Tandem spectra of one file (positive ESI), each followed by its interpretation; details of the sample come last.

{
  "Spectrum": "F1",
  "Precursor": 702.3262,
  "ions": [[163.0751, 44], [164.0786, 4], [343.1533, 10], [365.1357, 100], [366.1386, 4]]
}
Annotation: The ion is C40H48NO10+. Another ion of the same compound would help confirm this. Observed at 360 s.

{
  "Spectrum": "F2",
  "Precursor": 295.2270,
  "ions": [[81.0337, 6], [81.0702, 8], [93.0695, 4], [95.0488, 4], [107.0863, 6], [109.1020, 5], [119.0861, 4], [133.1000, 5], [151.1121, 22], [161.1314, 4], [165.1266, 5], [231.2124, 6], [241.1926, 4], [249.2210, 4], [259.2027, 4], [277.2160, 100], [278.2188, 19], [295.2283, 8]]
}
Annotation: Likely the lipid FA 18:3;O (C18H30O3, [M+H]+). Observed at 360 s.

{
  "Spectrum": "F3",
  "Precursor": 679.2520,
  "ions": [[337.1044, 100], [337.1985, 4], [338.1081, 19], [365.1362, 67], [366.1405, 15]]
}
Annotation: Best ion formula, uncertain: C38H40NaO10+. Another ion of the same compound would help confirm this. Observed at 347 s.

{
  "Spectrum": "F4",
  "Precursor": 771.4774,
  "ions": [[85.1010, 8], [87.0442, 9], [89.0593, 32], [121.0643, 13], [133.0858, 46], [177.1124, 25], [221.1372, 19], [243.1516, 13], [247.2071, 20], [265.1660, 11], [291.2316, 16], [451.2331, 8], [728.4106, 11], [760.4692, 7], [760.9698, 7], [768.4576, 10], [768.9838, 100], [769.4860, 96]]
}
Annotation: By mass alone: 133.0858 C6H13O3+, 89.0593 C4H9O2+, 87.0442 C4H7O2+, 85.1010 C6H13+. Observed at 366 s.

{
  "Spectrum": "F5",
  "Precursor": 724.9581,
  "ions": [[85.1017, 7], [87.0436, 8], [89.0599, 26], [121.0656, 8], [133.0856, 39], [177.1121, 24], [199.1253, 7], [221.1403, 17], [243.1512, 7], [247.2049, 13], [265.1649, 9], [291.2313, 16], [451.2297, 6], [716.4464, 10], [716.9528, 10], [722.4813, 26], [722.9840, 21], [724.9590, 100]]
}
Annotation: By mass alone: 89.0599 C4H9O2+, 87.0436 C4H7O2+, 85.1017 C6H13+. Observed at 368 s.

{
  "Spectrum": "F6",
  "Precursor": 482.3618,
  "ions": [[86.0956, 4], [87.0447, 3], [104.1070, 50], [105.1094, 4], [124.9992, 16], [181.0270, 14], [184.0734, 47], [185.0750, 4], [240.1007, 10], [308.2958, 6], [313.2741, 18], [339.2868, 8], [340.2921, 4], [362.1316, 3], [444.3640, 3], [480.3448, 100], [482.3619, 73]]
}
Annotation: Likely the lipid LPC O-16:0 (C24H52NO6P, [M+H]+). Observed at 355 s.

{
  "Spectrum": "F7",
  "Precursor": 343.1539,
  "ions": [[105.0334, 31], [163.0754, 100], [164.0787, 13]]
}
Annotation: [M+H]+ of C20H22O5; probably Di(propylene glycol) dibenzoate, CC(COCC(C)OC(=O)c1ccccc1)OC(=O)c1ccccc1 or a near isomer. Class: Benzene and substituted derivatives. Observed at 357 s.
Ranked candidates for C20H22O5 [M+H]+: Di(propylene glycol) dibenzoate, CC(COCC(C)OC(=O)c1ccccc1)OC(=O)c1ccccc1 (0.34) | 2-(2-benzoyloxypropoxy)propyl benzoate, CC(COC(=O)c1ccccc1)OCC(C)OC(=O)c1ccccc1 (0.11) | 3-(3-benzoyloxypropoxy)propyl benzoate, O=C(OCCCOCCCOC(=O)c1ccccc1)c1ccccc1 (0.10) | 2-(1-benzoyloxypropan-2-yloxy)propyl benzoate, CC(COC(=O)c1ccccc1)OC(C)COC(=O)c1ccccc1 (0.09) | not listed (0.36)

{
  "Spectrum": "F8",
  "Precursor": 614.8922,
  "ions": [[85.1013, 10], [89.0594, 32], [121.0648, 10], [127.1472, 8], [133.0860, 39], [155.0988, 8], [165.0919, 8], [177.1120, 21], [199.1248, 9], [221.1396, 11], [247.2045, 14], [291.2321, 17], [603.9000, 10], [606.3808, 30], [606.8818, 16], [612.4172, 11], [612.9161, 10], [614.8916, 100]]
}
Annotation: By mass alone: 133.0860 C6H13O3+, 127.1472 C9H19+, 121.0648 C8H9O+, 89.0594 C4H9O2+, 85.1013 C6H13+. Observed at 371 s.

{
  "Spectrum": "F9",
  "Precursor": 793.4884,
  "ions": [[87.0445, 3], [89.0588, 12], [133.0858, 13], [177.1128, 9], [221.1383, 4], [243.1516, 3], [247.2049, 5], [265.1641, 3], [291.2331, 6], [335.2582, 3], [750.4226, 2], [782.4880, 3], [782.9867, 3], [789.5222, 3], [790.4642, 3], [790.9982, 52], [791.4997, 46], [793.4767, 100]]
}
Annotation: By mass alone: 133.0858 C6H13O3+, 89.0588 C4H9O2+, 87.0445 C4H7O2+. Observed at 366 s.

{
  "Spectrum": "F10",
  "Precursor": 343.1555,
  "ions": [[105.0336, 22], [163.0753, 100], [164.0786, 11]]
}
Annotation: [M+H]+ of C20H22O5; probably Di(propylene glycol) dibenzoate, CC(COCC(C)OC(=O)c1ccccc1)OC(=O)c1ccccc1 or a near isomer. Class: Benzene and substituted derivatives. Observed at 350 s.
Ranked candidates for C20H22O5 [M+H]+: Di(propylene glycol) dibenzoate, CC(COCC(C)OC(=O)c1ccccc1)OC(=O)c1ccccc1 (0.34) | 2-(2-benzoyloxypropoxy)propyl benzoate, CC(COC(=O)c1ccccc1)OCC(C)OC(=O)c1ccccc1 (0.11) | 3-(3-benzoyloxypropoxy)propyl benzoate, O=C(OCCCOCCCOC(=O)c1ccccc1)c1ccccc1 (0.10) | 2-(1-benzoyloxypropan-2-yloxy)propyl benzoate, CC(COC(=O)c1ccccc1)OC(C)COC(=O)c1ccccc1 (0.09) | not listed (0.36)

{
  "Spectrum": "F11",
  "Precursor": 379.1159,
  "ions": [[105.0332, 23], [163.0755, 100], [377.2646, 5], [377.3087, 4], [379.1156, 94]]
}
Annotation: C20H20NaO6+; most likely C20H20O6 as [M+Na]+. No structure assigned. Class: Benzene and substituted derivatives. Observed at 351 s.
Ranked candidates for C20H20O6 [M+Na]+: CC(COC(=O)C(C)OC(=O)c1ccccc1)OC(=O)c1ccccc1 (in silico) (0.06) | CC(COC(=O)c1ccccc1)OC(=O)C(C)OC(=O)c1ccccc1 (in silico) (0.04) | not listed (0.90)

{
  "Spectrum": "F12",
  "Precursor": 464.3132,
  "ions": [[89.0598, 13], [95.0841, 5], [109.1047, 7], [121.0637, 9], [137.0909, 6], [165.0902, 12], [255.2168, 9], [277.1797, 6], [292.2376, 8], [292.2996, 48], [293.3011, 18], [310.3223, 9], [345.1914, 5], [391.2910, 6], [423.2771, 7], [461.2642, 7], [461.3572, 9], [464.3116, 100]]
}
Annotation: A weak lead: LPE O-18:2, C23H46NO6P, [M+H]+. This scan alone may not settle the call. Observed at 362 s.

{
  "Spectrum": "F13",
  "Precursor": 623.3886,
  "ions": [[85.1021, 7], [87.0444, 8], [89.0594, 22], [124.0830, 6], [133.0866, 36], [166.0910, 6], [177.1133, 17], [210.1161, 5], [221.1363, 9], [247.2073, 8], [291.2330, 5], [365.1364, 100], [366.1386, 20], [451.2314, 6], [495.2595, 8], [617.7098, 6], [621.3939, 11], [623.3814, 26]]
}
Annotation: By mass alone: 133.0866 C6H13O3+, 89.0594 C4H9O2+, 87.0444 C4H7O2+. Observed at 363 s.

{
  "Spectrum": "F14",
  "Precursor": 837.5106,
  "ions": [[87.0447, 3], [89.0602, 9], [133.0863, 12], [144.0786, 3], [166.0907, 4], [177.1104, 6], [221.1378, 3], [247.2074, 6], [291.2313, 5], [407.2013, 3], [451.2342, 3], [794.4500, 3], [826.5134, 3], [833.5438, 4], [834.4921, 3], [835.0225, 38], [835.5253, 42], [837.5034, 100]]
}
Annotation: By mass alone: 133.0863 C6H13O3+, 89.0602 C4H9O2+, 87.0447 C4H7O2+. Observed at 365 s.

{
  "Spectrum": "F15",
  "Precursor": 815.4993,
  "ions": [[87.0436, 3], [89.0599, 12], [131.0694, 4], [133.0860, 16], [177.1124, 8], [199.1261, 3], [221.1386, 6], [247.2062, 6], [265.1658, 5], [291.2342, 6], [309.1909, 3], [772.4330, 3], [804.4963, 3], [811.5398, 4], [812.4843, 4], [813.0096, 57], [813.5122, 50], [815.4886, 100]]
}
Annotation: By mass alone: 133.0860 C6H13O3+, 89.0599 C4H9O2+. Observed at 365 s.

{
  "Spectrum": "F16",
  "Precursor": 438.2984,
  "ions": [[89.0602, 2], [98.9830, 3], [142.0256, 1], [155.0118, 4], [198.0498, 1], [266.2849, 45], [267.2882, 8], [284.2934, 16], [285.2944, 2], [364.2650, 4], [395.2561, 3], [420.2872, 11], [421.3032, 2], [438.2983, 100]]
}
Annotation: Likely the lipid LPE O-16:1 (C21H44NO6P, [M+H]+). Observed at 352 s.

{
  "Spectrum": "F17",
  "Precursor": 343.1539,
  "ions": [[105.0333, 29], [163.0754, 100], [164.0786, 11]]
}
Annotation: [M+H]+ of C20H22O5; probably Di(propylene glycol) dibenzoate, CC(COCC(C)OC(=O)c1ccccc1)OC(=O)c1ccccc1 or a near isomer. Class: Benzene and substituted derivatives. Observed at 359 s.
Ranked candidates for C20H22O5 [M+H]+: Di(propylene glycol) dibenzoate, CC(COCC(C)OC(=O)c1ccccc1)OC(=O)c1ccccc1 (0.34) | 2-(2-benzoyloxypropoxy)propyl benzoate, CC(COC(=O)c1ccccc1)OCC(C)OC(=O)c1ccccc1 (0.11) | 3-(3-benzoyloxypropoxy)propyl benzoate, O=C(OCCCOCCCOC(=O)c1ccccc1)c1ccccc1 (0.10) | 2-(1-benzoyloxypropan-2-yloxy)propyl benzoate, CC(COC(=O)c1ccccc1)OC(C)COC(=O)c1ccccc1 (0.09) | not listed (0.36)

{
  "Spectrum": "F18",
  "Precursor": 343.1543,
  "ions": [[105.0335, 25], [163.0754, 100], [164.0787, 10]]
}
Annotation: [M+H]+ of C20H22O5; probably Di(propylene glycol) dibenzoate, CC(COCC(C)OC(=O)c1ccccc1)OC(=O)c1ccccc1 or a near isomer. Class: Benzene and substituted derivatives. Observed at 349 s.
Ranked candidates for C20H22O5 [M+H]+: Di(propylene glycol) dibenzoate, CC(COCC(C)OC(=O)c1ccccc1)OC(=O)c1ccccc1 (0.34) | 2-(2-benzoyloxypropoxy)propyl benzoate, CC(COC(=O)c1ccccc1)OCC(C)OC(=O)c1ccccc1 (0.11) | 3-(3-benzoyloxypropoxy)propyl benzoate, O=C(OCCCOCCCOC(=O)c1ccccc1)c1ccccc1 (0.10) | 2-(1-benzoyloxypropan-2-yloxy)propyl benzoate, CC(COC(=O)c1ccccc1)OC(C)COC(=O)c1ccccc1 (0.09) | not listed (0.36)

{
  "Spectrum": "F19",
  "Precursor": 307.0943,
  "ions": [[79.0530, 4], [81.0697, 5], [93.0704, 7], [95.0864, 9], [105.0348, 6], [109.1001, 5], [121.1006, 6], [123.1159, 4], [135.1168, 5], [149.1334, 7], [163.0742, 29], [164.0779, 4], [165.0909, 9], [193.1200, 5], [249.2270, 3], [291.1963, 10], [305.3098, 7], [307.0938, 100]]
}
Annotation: Tentatively Flavokawain b, COc1cc(O)c(C(=O)C=Cc2ccccc2)c(OC)c1 (C17H16O4, [M+Na]+). This scan alone may not settle the call. Observed at 341 s.
Ranked candidates for C17H16O4 [M+Na]+: Flavokawain b, COc1cc(O)c(C(=O)C=Cc2ccccc2)c(OC)c1 (0.54) | Demethoxymatteucinol, Cc1c(O)c(C)c2c(c1O)C(=O)CC(c1ccccc1)O2 (0.03) | 3-(3,4-dimethoxyphenyl)-1-(4-hydroxyphenyl)prop-2-en-1-one, COc1ccc(C=CC(=O)c2ccc(O)cc2)cc1OC (0.03) | not listed (0.40)

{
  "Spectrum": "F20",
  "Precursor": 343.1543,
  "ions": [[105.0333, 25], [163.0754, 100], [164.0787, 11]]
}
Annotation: [M+H]+ of C20H22O5; probably Di(propylene glycol) dibenzoate, CC(COCC(C)OC(=O)c1ccccc1)OC(=O)c1ccccc1 or a near isomer. Class: Benzene and substituted derivatives. Observed at 348 s.
Ranked candidates for C20H22O5 [M+H]+: Di(propylene glycol) dibenzoate, CC(COCC(C)OC(=O)c1ccccc1)OC(=O)c1ccccc1 (0.34) | 2-(2-benzoyloxypropoxy)propyl benzoate, CC(COC(=O)c1ccccc1)OCC(C)OC(=O)c1ccccc1 (0.11) | 3-(3-benzoyloxypropoxy)propyl benzoate, O=C(OCCCOCCCOC(=O)c1ccccc1)c1ccccc1 (0.10) | 2-(1-benzoyloxypropan-2-yloxy)propyl benzoate, CC(COC(=O)c1ccccc1)OC(C)COC(=O)c1ccccc1 (0.09) | not listed (0.36)

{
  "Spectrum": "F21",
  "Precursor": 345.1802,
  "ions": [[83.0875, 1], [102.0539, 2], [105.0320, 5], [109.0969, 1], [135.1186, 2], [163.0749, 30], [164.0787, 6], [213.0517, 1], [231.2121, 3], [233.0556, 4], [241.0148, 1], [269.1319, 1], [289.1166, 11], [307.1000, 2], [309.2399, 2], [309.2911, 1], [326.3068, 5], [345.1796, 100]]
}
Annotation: Tentatively butyl 3-dibutoxyphosphorylpropanoate, CCCCOC(=O)CCP(=O)(OCCCC)OCCCC (C15H31O5P, [M+Na]+). Class: Organic phosphonic acids and derivatives. Another ion of the same compound would help confirm this. Observed at 342 s.

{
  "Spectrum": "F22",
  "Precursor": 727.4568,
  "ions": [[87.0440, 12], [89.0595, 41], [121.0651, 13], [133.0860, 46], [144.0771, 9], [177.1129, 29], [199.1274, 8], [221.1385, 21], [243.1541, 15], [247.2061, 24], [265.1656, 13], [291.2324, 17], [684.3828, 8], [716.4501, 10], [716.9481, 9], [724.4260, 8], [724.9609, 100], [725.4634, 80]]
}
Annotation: By mass alone: 133.0860 C6H13O3+, 121.0651 C8H9O+, 89.0595 C4H9O2+, 87.0440 C4H7O2+. Observed at 367 s.

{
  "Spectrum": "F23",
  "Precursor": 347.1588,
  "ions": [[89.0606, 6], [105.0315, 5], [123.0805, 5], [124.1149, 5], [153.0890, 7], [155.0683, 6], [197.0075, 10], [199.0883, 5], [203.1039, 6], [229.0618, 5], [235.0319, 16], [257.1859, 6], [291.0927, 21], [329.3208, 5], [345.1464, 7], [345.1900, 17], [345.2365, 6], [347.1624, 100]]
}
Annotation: By mass alone: 123.0805 C8H11O+. Observed at 346 s.

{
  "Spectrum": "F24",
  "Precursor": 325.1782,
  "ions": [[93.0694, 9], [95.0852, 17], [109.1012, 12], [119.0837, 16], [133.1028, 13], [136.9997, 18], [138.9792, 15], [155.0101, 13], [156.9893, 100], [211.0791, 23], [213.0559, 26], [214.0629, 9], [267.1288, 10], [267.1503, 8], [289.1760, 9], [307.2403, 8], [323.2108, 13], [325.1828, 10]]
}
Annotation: C14H30O6P+; most likely C14H29O6P as [M+H]+. No structure assigned. This scan alone may not settle the call. Observed at 346 s.

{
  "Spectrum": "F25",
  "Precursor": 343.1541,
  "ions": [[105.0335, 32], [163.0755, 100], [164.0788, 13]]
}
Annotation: [M+H]+ of C20H22O5; probably Di(propylene glycol) dibenzoate, CC(COCC(C)OC(=O)c1ccccc1)OC(=O)c1ccccc1 or a near isomer. Class: Benzene and substituted derivatives. Observed at 358 s.
Ranked candidates for C20H22O5 [M+H]+: Di(propylene glycol) dibenzoate, CC(COCC(C)OC(=O)c1ccccc1)OC(=O)c1ccccc1 (0.34) | 2-(2-benzoyloxypropoxy)propyl benzoate, CC(COC(=O)c1ccccc1)OCC(C)OC(=O)c1ccccc1 (0.11) | 3-(3-benzoyloxypropoxy)propyl benzoate, O=C(OCCCOCCCOC(=O)c1ccccc1)c1ccccc1 (0.10) | 2-(1-benzoyloxypropan-2-yloxy)propyl benzoate, CC(COC(=O)c1ccccc1)OC(C)COC(=O)c1ccccc1 (0.09) | not listed (0.36)

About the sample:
Source: Homo sapiens
Mass spectrometer: maXis
Study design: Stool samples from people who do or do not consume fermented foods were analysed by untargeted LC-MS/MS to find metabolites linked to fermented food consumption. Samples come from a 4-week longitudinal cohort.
This injection: material: feces
Dataset: Danone fermentation study
Tags: fecal, fermentation, fermented foods
